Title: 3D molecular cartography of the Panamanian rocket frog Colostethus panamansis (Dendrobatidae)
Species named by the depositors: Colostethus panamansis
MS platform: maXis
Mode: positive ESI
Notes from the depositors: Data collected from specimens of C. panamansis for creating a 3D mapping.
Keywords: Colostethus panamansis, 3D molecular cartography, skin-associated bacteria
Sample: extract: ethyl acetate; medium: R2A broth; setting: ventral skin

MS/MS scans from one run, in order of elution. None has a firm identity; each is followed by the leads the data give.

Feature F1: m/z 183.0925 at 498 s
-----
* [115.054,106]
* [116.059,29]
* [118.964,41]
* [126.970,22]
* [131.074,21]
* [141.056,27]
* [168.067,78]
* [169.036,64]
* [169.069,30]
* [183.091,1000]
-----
Likely formula C12H10N2 ([M+H]+, ion C12H11N2+).

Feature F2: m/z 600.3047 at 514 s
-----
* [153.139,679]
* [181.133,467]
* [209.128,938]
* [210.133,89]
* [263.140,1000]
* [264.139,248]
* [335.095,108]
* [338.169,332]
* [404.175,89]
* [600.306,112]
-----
Likely formula C30H41N5O8 ([M+H]+, ion C30H42N5O8+).
Peaks: 600.306 C30H42N5O8+ precursor | 264.139 C18H18NO+ | 263.140 C14H19N2O3+ | 209.128 C11H17N2O2+ | 181.133 C10H17N2O+ | 153.139 C9H17N2+

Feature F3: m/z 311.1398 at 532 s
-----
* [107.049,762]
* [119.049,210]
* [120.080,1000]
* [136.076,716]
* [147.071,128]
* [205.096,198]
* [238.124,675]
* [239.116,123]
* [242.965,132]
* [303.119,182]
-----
Best ion formula, uncertain: C18H19N2O3+.
Peaks: 239.116 C15H15N2O+ (loss of C3H4O2) | 238.124 C16H16NO+ (loss of C2H3NO2) | 205.096 C11H13N2O2+ | 136.076 C8H10NO+ | 120.080 C8H10N+ | 119.049 C8H7O+ | 107.049 C7H7O+
Chance of each structure for C18H18N2O3 [M+H]+: cyclo(L-Tyr-Phe), O=C1NC(Cc2ccc(O)cc2)C(=O)NC1Cc1ccccc1 (19%) | other (81%)
